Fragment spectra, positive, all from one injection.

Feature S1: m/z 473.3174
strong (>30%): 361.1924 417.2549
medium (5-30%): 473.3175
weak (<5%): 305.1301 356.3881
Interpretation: Fragments: 417.2549 C25H38O3P+, 361.1924 C21H30O3P+. Ion C29H46O3P+, likely [M+H]+ of C29H45O3P; structure open. Estimated probability 0.70. RT 2223 s.
Candidates for C29H45O3P [M+H]+, with the chance of each: 0.30 CC(C)(C)c1ccc(OP(C)(=O)Oc2ccc(C(C)(C)C)cc2C(C)(C)C)c(C(C)(C)C)c1 | 0.11 bis(2,4-ditert-butylphenyl) methyl phosphite, COP(Oc1ccc(C(C)(C)C)cc1C(C)(C)C)Oc1ccc(C(C)(C)C)cc1C(C)(C)C | 0.04 Cc1cc(C(C)(C)C)c(OP(O)Oc2ccc(C(C)(C)C)cc2C(C)(C)C)c(C(C)(C)C)c1 | 0.03 Cc1cc(C(C)(C)C)cc(C(C)(C)C)c1OP(O)Oc1ccc(C(C)(C)C)cc1C(C)(C)C | 0.52 none of these

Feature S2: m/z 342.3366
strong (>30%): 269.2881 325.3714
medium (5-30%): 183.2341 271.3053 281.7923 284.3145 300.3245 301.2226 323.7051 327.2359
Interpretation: Best ion formula, uncertain: C21H44NO2+. Some main peaks are unassigned, so the spectrum may be mixed. RT 2225 s.

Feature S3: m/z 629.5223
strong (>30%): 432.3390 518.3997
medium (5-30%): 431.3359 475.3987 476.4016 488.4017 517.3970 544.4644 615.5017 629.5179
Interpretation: Likely inorganic or metal-containing ion. This scan alone may not settle the call. Estimated probability 0.78. RT 2201 s.

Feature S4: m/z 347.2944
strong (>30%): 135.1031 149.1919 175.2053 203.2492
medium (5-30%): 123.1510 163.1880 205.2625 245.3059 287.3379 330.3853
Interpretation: The ion is C23H39O2+. This scan alone may not settle the call. Some main peaks are unassigned, so the spectrum may be mixed. RT 2190 s.

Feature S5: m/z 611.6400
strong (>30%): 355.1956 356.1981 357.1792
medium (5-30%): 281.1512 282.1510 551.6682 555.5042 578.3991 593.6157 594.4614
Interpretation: Likely siloxane background ion. This scan alone may not settle the call. Estimated probability 0.93. RT 2204 s.

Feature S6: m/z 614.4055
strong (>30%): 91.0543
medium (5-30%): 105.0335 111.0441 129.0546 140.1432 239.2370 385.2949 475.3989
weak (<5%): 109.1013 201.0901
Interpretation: Fragment formulas: 129.0546 C6H9O3+, 91.0543 C7H7+. Ion C36H56NO7+, likely [M+NH4]+ of C36H52O7; structure open. Estimated probability 0.86. RT 2202 s.
Candidates for C36H52O7 [M+NH4]+, with the chance of each: 0.18 CCCCCCCCCCCCCCCC(=O)OCC(O)C1OC(c2ccccc2)OC2COC(c3ccccc3)OC21 | 0.10 CC(C)CCCCCCCCCCCCC(=O)OCC(O)C1OC(c2ccccc2)OC2COC(c3ccccc3)OC21 | 0.72 none of these

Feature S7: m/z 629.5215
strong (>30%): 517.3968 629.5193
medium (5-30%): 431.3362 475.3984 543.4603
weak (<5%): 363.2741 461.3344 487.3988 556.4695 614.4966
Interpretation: Likely inorganic or metal-containing ion. This scan alone may not settle the call. Estimated probability 0.78. RT 2228 s.

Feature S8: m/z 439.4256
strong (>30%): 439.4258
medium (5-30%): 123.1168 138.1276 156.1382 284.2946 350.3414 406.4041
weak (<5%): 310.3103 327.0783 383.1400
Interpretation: [M+H]+ of C27H54N2O2; a weak lead is CCCCCCCCCCCCCCCCCC(=O)NC1CC(C)(C)N(O)C(C)(C)C1 or something close to it. Class: Fatty Acyls. Estimated probability 0.63. RT 2206 s.
Candidates for C27H54N2O2 [M+H]+, with the chance of each: 0.63 CCCCCCCCCCCCCCCCCC(=O)NC1CC(C)(C)N(O)C(C)(C)C1 | 0.37 none of these

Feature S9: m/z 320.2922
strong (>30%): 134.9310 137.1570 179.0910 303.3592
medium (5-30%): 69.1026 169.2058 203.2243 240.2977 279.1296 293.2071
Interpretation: No confident match or formula. RT 2192 s.

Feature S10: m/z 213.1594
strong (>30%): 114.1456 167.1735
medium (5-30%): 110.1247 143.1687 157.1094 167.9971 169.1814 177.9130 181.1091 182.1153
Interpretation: Best ion formula, uncertain: C11H21N2O2+. Some main peaks are unassigned, so the spectrum may be mixed. RT 2216 s.

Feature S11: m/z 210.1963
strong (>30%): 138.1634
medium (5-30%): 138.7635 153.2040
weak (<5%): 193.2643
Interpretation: The ion is C12H24N3+. This scan alone may not settle the call. Some main peaks are unassigned, so the spectrum may be mixed. RT 2206 s.

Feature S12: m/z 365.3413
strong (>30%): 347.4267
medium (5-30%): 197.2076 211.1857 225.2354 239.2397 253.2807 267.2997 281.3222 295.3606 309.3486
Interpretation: The ion is C24H45O2+. This scan alone may not settle the call. Some main peaks are unassigned, so the spectrum may be mixed. RT 2224 s.

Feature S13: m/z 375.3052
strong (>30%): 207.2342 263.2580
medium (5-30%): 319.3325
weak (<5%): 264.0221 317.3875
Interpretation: Best ion formula, uncertain: C28H39+. This scan alone may not settle the call. Some main peaks are unassigned, so the spectrum may be mixed. RT 2230 s.

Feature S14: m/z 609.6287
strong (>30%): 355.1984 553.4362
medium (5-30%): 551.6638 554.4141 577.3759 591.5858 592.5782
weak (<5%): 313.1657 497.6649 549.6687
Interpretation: Likely siloxane background ion. This scan alone may not settle the call. Estimated probability 0.93. RT 2196 s.

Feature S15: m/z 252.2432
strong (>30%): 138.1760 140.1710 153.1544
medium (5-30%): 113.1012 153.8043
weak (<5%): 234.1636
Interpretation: The ion is C15H30N3+. This scan alone may not settle the call. Some main peaks are unassigned, so the spectrum may be mixed. RT 2230 s.

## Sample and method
Source: Homo sapiens
MS platform: LTQ Orbitrap Velos
Preparation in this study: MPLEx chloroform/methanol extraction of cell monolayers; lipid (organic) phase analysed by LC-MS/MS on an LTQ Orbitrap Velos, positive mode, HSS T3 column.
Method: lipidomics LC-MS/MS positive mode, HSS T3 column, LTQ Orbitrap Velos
Treatment: mock infection
Time: 12 h
Material: primary human airway epithelial cells
Study: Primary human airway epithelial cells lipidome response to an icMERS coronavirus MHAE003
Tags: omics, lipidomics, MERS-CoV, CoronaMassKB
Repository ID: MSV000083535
